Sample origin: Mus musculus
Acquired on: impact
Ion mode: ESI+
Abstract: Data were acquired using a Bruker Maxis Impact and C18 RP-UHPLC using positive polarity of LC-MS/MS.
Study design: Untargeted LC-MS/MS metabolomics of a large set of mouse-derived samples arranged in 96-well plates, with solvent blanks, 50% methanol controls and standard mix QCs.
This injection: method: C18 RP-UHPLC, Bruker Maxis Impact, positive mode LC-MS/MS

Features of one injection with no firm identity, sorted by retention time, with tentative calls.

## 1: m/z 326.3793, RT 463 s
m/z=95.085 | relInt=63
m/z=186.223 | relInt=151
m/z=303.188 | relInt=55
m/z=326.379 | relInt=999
[M]+ of C22H48N; a weak lead is Didecyl-dimethylammonium, CCCCCCCCCC[N+](C)(C)CCCCCCCCCC or something close to it. Class: Organonitrogen compounds.
Peaks: 186.223 C12H28N+; 326.379 C22H48N+ precursor
Candidates for C22H48N [M]+, with the chance of each: Didecyl-dimethylammonium, CCCCCCCCCC[N+](C)(C)CCCCCCCCCC 60%; not listed 40%

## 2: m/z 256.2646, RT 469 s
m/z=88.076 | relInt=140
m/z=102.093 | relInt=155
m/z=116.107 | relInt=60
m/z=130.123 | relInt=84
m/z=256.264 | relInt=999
[M+H]+ of C16H33NO; probably Palmitamide, CCCCCCCCCCCCCCCC(N)=O or a near isomer.
Peaks: 88.076 C4H10NO+; 116.107 C6H14NO+; 130.123 C7H16NO+; 256.264 C16H34NO+ precursor
Candidates for C16H33NO [M+H]+, with the chance of each: Palmitamide, CCCCCCCCCCCCCCCC(N)=O 77%; not listed 23%

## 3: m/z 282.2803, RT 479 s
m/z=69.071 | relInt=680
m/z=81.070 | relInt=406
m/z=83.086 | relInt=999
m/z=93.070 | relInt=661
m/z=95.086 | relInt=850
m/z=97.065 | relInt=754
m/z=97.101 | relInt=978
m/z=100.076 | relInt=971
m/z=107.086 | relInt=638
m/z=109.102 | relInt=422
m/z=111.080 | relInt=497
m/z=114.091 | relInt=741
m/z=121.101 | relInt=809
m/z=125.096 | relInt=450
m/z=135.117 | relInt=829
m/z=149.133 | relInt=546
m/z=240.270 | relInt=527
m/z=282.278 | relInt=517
A weak lead: FA 18:1 amide, C18H35NO, [M+H]+.
Peaks: 69.071 C5H9+; 81.070 C6H9+; 83.086 C6H11+; 93.070 C7H9+; 95.086 C7H11+; 97.065 C6H9O+; 97.101 C7H13+; 100.076 C5H10NO+; 107.086 C8H11+; 109.102 C8H13+; 111.080 C7H11O+; 114.091 C6H12NO+; 121.101 C9H13+; 125.096 C8H13O+; 135.117 C10H15+; 149.133 C11H17+; 240.270 C16H34N+; 282.278 C18H36NO+ precursor

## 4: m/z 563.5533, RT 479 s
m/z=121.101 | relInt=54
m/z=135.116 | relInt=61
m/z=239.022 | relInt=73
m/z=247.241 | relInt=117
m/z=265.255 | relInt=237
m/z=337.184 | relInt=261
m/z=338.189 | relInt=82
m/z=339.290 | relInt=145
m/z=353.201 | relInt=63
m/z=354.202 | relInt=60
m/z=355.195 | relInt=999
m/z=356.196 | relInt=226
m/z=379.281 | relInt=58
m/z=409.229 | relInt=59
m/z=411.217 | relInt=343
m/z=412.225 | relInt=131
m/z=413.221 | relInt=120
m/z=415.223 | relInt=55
The ion is C36H71N2O2+. A better scan would help confirm this. Some main peaks are unassigned, so the spectrum may be mixed.

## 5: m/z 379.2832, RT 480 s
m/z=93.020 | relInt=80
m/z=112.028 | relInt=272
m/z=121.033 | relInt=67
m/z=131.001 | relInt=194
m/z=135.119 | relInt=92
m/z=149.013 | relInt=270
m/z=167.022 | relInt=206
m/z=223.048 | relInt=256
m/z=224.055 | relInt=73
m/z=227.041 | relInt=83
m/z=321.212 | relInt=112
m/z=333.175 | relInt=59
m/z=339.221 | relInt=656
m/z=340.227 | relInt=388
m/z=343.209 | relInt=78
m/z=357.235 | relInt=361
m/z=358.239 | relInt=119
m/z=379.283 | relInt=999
The ion is C21H40NaO4+. Another ion of the same compound would help confirm this. Some main peaks are unassigned, so the spectrum may be mixed.

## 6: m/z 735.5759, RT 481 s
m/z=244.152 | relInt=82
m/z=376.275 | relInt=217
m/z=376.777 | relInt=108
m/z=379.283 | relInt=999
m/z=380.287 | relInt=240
Tentative composition C42H80NaO8+. A better scan would help confirm this.

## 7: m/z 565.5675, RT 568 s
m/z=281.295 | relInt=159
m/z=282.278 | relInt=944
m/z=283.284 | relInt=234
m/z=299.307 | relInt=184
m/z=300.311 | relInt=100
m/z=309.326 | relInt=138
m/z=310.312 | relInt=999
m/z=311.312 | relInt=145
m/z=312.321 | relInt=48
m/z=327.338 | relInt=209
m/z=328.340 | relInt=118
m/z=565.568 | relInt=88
[M+H]+ of C36H72N2O2; probably N-[2-(hexadecanoylamino)ethyl]octadecanamide, CCCCCCCCCCCCCCCCCC(=O)NCCNC(=O)CCCCCCCCCCCCCCC or a near isomer. Class: Fatty Acyls.
Peaks: 281.295 C18H37N2+; 282.278 C18H36NO+; 299.307 C18H39N2O+; 309.326 C20H41N2+; 310.312 C20H40NO+; 327.338 C20H43N2O+; 565.568 C36H73N2O2+ precursor
Candidates for C36H72N2O2 [M+H]+, with the chance of each: N-[2-(hexadecanoylamino)ethyl]octadecanamide, CCCCCCCCCCCCCCCCCC(=O)NCCNC(=O)CCCCCCCCCCCCCCC 73%; not listed 27%

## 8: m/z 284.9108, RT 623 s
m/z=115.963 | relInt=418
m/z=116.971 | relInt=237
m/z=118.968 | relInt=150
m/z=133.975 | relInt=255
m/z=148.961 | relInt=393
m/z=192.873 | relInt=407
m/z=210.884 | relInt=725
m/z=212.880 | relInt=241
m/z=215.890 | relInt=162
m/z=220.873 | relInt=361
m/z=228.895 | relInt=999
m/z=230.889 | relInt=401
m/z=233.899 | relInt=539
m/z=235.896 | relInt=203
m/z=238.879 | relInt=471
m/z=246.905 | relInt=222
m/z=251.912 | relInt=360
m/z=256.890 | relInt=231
Reads as inorganic or metal-containing ion.
